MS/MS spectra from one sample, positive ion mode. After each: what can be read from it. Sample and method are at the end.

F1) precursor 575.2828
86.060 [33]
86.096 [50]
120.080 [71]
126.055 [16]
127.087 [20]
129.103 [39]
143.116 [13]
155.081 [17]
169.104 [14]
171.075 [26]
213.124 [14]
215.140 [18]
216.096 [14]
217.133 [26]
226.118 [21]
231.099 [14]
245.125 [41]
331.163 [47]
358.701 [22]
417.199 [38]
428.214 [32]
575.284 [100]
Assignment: Tentatively NC(=O)CCC(NC(=O)C1CCCN1C(=O)C1CCCN1C(=O)C(N)Cc1ccccc1)C(=O)NC(CO)C(=O)O or a related isomer (C27H38N6O8, [M+H]+). A better scan would help confirm this. Confidence 0.70. RT = 139 s.
Candidates for C27H38N6O8 [M+H]+, with the chance of each: NC(=O)CCC(NC(=O)C1CCCN1C(=O)C1CCCN1C(=O)C(N)Cc1ccccc1)C(=O)NC(CO)C(=O)O: 0.70; none of these: 0.30
Annotated peaks: 86.060: C4H8NO+; 86.096: C5H12N+; 126.055: C6H8NO2+; 127.087: C6H11N2O+; 129.103: C6H13N2O+; 155.081: C7H11N2O2+; 171.075: C7H11N2O3+; 213.124: C10H17N2O3+; 215.140: C10H19N2O3+; 217.133: C13H17N2O+; 226.118: C10H16N3O3+; 231.099: C10H11N6O+; 245.125: C9H17N4O4+; 575.284: C27H39N6O8+ precursor

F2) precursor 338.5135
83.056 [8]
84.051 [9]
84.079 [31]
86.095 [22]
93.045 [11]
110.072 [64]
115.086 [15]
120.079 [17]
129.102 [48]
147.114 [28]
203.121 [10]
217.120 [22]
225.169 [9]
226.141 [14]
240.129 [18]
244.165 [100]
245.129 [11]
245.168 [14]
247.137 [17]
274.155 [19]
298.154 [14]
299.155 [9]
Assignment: Fragments with one fitting formula: 115.086 C5H11N2O+. RT = 132 s

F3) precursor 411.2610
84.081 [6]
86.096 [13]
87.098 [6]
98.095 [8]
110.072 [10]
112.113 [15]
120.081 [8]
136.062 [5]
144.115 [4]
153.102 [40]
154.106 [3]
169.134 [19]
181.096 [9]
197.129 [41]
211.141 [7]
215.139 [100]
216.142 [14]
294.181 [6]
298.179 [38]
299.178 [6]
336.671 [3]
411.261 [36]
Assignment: Ion C20H35N4O5+, likely [M+H]+ of C20H34N4O5; structure open. Confidence 0.88. RT = 146 s.
Annotated peaks: 84.081: C5H10N+; 86.096: C5H12N+; 98.095: C6H12N+; 112.113: C7H14N+; 153.102: C8H13N2O+; 169.134: C9H17N2O+; 181.096: C9H13N2O2+; 197.129: C10H17N2O2+; 211.141: C6H19N4O4+; 215.139: C10H19N2O3+ (C10H16N2O2 lost); 294.181: C15H24N3O3+ (C5H11NO2 lost); 298.179: C19H24NO2+ (CH11N3O3 lost); 411.261: C20H35N4O5+ precursor

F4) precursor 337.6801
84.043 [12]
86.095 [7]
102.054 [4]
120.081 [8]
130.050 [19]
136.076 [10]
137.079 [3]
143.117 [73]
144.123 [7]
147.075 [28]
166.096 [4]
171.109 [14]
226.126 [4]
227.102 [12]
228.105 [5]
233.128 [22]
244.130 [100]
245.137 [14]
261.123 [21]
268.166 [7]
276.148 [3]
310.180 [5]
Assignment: Fragments with one fitting formula: 130.050 C5H8NO3+. RT = 140 s

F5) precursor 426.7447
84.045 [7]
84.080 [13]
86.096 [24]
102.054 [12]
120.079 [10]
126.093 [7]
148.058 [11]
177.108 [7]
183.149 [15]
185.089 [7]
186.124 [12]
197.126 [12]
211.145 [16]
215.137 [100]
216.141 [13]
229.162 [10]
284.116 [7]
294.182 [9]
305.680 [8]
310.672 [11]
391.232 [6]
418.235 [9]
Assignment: Fragments with one fitting formula: 86.096 C5H12N+, 84.080 C5H10N+, 84.045 C4H6NO+. Often a marker: 86.096 (leucine or isoleucine immonium); isomers are possible. RT = 148 s

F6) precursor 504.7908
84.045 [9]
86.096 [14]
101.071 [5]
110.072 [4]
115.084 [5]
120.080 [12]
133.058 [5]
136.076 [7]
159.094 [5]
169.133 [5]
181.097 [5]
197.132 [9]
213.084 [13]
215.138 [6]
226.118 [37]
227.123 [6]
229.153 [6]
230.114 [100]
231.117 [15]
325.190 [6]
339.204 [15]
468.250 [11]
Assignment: Fragments with one fitting formula: 86.096 C5H12N+, 84.045 C4H6NO+. RT = 158 s

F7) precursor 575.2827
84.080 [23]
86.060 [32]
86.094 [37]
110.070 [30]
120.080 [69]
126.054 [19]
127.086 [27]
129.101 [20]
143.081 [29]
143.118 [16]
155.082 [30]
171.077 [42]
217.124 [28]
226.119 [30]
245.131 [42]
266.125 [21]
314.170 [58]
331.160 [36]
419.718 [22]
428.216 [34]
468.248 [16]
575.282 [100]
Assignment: Tentatively NC(=O)CCC(NC(=O)C1CCCN1C(=O)C1CCCN1C(=O)C(N)Cc1ccccc1)C(=O)NC(CO)C(=O)O or a related isomer (C27H38N6O8, [M+H]+). Class: Polypeptides. A better scan would help confirm this. Confidence 0.69. RT = 137 s.
Candidates for C27H38N6O8 [M+H]+, with the chance of each: NC(=O)CCC(NC(=O)C1CCCN1C(=O)C1CCCN1C(=O)C(N)Cc1ccccc1)C(=O)NC(CO)C(=O)O: 0.69; none of these: 0.31
Annotated peaks: 84.080: C5H10N+; 86.060: C4H8NO+; 126.054: C6H8NO2+; 127.086: C6H11N2O+; 143.081: C6H11N2O2+; 143.118: C7H15N2O+; 155.082: C7H11N2O2+; 171.077: C7H11N2O3+; 226.119: C10H16N3O3+; 245.131: C19H17+; 314.170: C14H24N3O5+; 331.160: C13H23N4O6+; 575.282: C27H39N6O8+ precursor

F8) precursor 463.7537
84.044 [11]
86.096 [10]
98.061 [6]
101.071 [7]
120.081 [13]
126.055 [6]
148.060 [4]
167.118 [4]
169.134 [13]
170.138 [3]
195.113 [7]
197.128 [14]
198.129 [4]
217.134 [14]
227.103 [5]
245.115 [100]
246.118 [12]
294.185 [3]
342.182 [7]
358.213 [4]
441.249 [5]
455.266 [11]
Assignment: Fragments with one fitting formula: 101.071 C4H9N2O+, 98.061 C5H8NO+, 86.096 C5H12N+, 84.044 C4H6NO+. RT = 159 s

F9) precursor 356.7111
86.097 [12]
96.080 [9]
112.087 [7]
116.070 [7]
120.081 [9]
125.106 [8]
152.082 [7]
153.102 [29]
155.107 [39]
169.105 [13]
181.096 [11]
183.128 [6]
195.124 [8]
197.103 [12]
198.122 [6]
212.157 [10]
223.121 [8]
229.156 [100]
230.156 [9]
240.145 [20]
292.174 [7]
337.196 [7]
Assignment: Fragments with one fitting formula: 116.070 C5H10NO2+, 86.097 C5H12N+. RT = 158 s

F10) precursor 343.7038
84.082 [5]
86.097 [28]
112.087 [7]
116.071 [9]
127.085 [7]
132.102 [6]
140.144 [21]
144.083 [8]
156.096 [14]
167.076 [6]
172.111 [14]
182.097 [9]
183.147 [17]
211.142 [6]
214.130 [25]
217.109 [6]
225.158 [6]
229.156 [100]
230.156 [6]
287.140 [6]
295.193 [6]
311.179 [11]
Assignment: Fragments with one fitting formula: 140.144 C9H18N+, 116.071 C5H10NO2+, 86.097 C5H12N+, 84.082 C5H10N+. Often a marker: 86.097 (leucine or isoleucine immonium); isomers are possible. RT = 154 s

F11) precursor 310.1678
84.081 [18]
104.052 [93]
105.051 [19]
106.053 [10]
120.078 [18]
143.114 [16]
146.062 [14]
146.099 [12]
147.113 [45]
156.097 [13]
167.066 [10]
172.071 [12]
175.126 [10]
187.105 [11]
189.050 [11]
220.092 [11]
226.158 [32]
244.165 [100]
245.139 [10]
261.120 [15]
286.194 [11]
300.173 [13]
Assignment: Fragments with one fitting formula: 84.081 C5H10N+. Often a marker: 84.081 (lysine or pipecolate immonium); isomers are possible. RT = 144 s

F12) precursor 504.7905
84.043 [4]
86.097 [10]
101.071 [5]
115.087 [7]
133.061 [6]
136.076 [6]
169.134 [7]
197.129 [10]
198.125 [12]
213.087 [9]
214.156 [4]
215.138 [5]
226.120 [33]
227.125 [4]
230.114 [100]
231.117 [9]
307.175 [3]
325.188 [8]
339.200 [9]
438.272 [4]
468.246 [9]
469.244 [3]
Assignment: Fragments with one fitting formula: 136.076 C8H10NO+, 115.087 C5H11N2O+, 101.071 C4H9N2O+, 86.097 C5H12N+. RT = 157 s

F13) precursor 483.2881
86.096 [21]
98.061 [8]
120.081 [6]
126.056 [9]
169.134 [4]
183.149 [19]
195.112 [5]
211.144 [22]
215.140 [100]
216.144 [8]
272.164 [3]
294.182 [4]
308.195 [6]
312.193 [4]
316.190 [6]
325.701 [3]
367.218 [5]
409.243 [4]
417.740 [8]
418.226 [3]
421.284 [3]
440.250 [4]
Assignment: Fragments with one fitting formula: 126.056 C6H8NO2+, 98.061 C5H8NO+, 86.096 C5H12N+. Often a marker: 86.096 (leucine or isoleucine immonium); isomers are possible. RT = 158 s

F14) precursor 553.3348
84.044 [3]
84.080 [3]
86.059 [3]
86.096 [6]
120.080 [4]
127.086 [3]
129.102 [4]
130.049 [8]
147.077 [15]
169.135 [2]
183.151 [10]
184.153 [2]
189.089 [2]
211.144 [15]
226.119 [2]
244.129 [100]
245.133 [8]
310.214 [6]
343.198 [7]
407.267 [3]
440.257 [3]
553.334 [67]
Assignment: Tentatively CC(C)CC(N)C(=O)N1CCCC1C(=O)NC(C(=O)N1CCCC1C(=O)NC(CCC(N)=O)C(=O)O)C(C)C or a related isomer (C26H44N6O7, [M+H]+). Confidence 0.52. RT = 143 s.
Candidates for C26H44N6O7 [M+H]+, with the chance of each: CC(C)CC(N)C(=O)N1CCCC1C(=O)NC(C(=O)N1CCCC1C(=O)NC(CCC(N)=O)C(=O)O)C(C)C: 0.52; CCC(C)C(N)C(=O)N1CCCC1C(=O)NC(C(=O)N1CCCC1C(=O)NC(CCC(N)=O)C(=O)O)C(C)C (in silico): 0.07; none of these: 0.41
Annotated peaks: 86.096: C5H12N+; 130.049: C5H8NO3+; 147.077: C5H11N2O3+; 211.144: C11H19N2O2+; 244.129: C10H18N3O4+; 343.198: C15H27N4O5+; 553.334: C26H45N6O7+ precursor

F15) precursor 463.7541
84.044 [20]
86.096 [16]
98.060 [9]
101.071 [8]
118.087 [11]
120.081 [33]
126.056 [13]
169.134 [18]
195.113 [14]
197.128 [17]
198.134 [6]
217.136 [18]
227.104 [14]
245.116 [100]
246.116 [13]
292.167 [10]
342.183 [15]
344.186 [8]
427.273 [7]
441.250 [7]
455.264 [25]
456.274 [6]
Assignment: Fragments with one fitting formula: 126.056 C6H8NO2+, 118.087 C5H12NO2+, 101.071 C4H9N2O+, 86.096 C5H12N+, 84.044 C4H6NO+. Often a marker: 86.096 (leucine or isoleucine immonium), 84.044 (glutamate or glutamine fragment); isomers are possible. RT = 160 s

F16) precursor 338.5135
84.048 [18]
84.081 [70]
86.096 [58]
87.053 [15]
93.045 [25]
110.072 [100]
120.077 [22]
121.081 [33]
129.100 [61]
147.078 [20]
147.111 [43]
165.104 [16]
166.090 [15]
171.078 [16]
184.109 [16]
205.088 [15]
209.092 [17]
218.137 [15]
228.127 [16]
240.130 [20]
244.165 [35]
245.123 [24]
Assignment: Fragments with one fitting formula: 86.096 C5H12N+, 84.081 C5H10N+. Often a marker: 86.096 (leucine or isoleucine immonium), 84.081 (lysine or pipecolate immonium); isomers are possible. RT = 134 s

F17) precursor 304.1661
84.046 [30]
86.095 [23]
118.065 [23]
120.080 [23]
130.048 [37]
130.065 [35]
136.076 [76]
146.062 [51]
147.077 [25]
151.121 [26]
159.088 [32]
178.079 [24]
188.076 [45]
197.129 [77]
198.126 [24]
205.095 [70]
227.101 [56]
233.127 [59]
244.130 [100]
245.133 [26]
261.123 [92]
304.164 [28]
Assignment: Composition C16H22N3O3+; not identified further. A better scan would help confirm this. RT = 135 s

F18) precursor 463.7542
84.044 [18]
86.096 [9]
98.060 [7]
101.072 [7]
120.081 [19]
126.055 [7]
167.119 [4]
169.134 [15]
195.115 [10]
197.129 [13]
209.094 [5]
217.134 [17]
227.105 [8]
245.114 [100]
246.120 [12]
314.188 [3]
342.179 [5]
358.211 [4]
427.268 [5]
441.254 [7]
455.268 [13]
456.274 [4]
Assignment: Fragments with one fitting formula: 101.072 C4H9N2O+, 86.096 C5H12N+, 84.044 C4H6NO+. Often a marker: 84.044 (glutamate or glutamine fragment); isomers are possible. RT = 159 s

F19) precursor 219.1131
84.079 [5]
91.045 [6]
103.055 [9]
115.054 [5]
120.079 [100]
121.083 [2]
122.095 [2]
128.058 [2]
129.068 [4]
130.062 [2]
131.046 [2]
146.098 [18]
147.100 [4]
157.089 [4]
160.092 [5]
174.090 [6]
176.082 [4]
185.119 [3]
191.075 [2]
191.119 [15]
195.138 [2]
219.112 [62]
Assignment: Composition C12H15N2O2+; not identified further. A better scan would help confirm this. RT = 137 s

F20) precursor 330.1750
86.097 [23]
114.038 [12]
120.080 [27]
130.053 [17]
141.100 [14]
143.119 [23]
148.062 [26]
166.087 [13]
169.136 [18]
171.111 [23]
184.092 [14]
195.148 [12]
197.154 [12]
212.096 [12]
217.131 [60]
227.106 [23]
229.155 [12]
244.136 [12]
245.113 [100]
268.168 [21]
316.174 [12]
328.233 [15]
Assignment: Fragments with one fitting formula: 143.119 C7H15N2O+, 86.097 C5H12N+. Often a marker: 86.097 (leucine or isoleucine immonium); isomers are possible. RT = 151 s

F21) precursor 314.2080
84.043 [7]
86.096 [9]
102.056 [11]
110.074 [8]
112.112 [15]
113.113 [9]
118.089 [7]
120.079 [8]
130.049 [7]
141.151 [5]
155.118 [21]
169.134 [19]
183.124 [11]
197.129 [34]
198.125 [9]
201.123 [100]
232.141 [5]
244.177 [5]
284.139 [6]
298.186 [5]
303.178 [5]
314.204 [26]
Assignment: Ion C15H28N3O4+, likely [M+H]+ of C15H27N3O4; structure open. Confidence 0.90. RT = 145 s.
Candidates for C15H27N3O4 [M+H]+, with the chance of each: CC(C)CC(N)C(=O)N1CCC(C(=O)NC(C)C(=O)O)CC1: 0.29; CC=C(NC(=O)C(N)CC(C)C)C(=O)NC(C(=O)O)C(C)C (in silico): 0.03; none of these: 0.68
Annotated peaks: 84.043: C4H6NO+; 86.096: C5H12N+; 102.056: C4H8NO2+; 112.112: C7H14N+; 130.049: C5H8NO3+ (C10H20N2O lost); 155.118: C8H15N2O+ (C7H13NO3 lost); 169.134: C9H17N2O+ (C6H11NO3 lost); 197.129: C10H17N2O2+ (C5H11NO2 lost); 201.123: C9H17N2O3+ (C6H11NO lost); 314.204: C15H28N3O4+ precursor

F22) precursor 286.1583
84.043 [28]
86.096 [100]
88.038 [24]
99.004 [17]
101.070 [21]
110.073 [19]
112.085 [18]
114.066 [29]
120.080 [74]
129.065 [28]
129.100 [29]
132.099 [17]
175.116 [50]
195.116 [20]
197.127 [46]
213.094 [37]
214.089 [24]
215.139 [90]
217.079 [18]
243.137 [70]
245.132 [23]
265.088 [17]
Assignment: Fragments with one fitting formula: 101.070 C4H9N2O+, 88.038 C3H6NO2+, 86.096 C5H12N+. Often a marker: 86.096 (leucine or isoleucine immonium); isomers are possible. RT = 134 s

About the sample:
Organism listed for the study: Homo sapiens
Mass spectrometer: maXis
Study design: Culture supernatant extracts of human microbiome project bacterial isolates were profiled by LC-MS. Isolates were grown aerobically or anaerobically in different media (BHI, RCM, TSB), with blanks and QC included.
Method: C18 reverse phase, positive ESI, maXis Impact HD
Extract: SPE, 100% methanol elution
Material: culture supernatant
Strain: Lactobacillus gasseri EX336960VC03
Medium: reinforced clostridial medium
Setting: anaerobic
Title: HMP cultures full set
Accession: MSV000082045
